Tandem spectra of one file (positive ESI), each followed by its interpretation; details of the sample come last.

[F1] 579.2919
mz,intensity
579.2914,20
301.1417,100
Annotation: The ion is C32H44NaO8+. A better scan would help confirm this. Confidence 0.93. It comes off at 463 s.

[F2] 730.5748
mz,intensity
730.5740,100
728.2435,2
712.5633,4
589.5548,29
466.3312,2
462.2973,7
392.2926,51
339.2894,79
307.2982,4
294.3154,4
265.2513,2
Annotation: A weak lead: PE O-36:2, C41H80NO7P, [M+H]+. Confidence 0.55. It comes off at 464 s.
Peak assignments: m/z 294.3154 C20H40N+; m/z 307.2982 C21H39O+; m/z 339.2894 C21H39O3+; m/z 462.2973 C23H45NO6P+; m/z 589.5548 C39H73O3+; m/z 712.5633 C41H79NO6P+ loss of H2O; m/z 730.5740 precursor

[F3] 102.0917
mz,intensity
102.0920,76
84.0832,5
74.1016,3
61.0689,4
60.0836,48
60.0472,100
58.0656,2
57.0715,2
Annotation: Ion formula probably C5H12NO+. It comes off at 468 s.

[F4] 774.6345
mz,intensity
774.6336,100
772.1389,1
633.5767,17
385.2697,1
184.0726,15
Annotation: Probably PC O-36:1, C44H88NO7P, as [M+H]+. Confidence 0.80. It comes off at 470 s.
Peak assignments: m/z 184.0726 C5H15NO4P+; m/z 385.2697 C18H42O6P+; m/z 774.6336 precursor

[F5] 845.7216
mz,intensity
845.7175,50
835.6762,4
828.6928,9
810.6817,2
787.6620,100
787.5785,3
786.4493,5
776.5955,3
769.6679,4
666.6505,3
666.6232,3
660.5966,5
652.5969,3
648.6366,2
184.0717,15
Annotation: Probably HexCer 42:1;O3, C48H93NO9, as [M+NH4]+. Confidence 0.85. It comes off at 470 s.
Peak assignments: m/z 184.0717 C9H12O4+•; m/z 769.6679 C45H89N2O7+ loss of C3H8O2; m/z 787.6620 C46H91O9+ loss of C2H6N2; m/z 828.6928 C48H94NO9+ loss of NH3; m/z 845.7175 precursor

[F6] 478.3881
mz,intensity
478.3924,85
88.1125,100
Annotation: Tentative formulas, best first: C29H52NO4+, score 0.59. Top candidate: [M+H]+ of C29H51NO4. Small ions: 88.1125 C5H14N+. It comes off at 471 s.

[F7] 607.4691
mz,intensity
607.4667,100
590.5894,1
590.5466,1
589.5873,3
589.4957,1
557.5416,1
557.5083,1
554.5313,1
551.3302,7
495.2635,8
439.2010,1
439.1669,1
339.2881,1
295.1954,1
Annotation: The ion is C35H68KO5+. Another ion of the same compound would help confirm this. It comes off at 474 s.

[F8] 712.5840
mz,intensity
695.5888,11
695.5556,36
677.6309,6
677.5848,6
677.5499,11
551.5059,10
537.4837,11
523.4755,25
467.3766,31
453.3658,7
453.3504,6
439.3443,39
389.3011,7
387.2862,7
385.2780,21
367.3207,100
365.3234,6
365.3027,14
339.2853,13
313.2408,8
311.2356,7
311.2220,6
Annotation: Ion formula probably C45H78NO5+. A better scan would help confirm this. Confidence 0.76. It comes off at 474 s.
Peak assignments: m/z 311.2220 C18H31O4+; m/z 311.2356 C22H31O+; m/z 365.3027 C23H41O3+; m/z 367.3207 C23H43O3+; m/z 385.2780 C28H35N+•; m/z 467.3766 C31H49NO2+•; m/z 523.4755 C36H61NO+•; m/z 677.5499 C45H73O4+ loss of H2O + NH3; m/z 695.5888 C45H77NO4+•

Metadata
Organism: Mus musculus
Run details: genotype: wild type; material: tibialis anterior skeletal muscle; method: positive mode
Data set: Metabolomics Workbench ST000753 - GNPS - Comparison of the metabolome and lipidome of wild type and mdx/mTR mice
MassIVE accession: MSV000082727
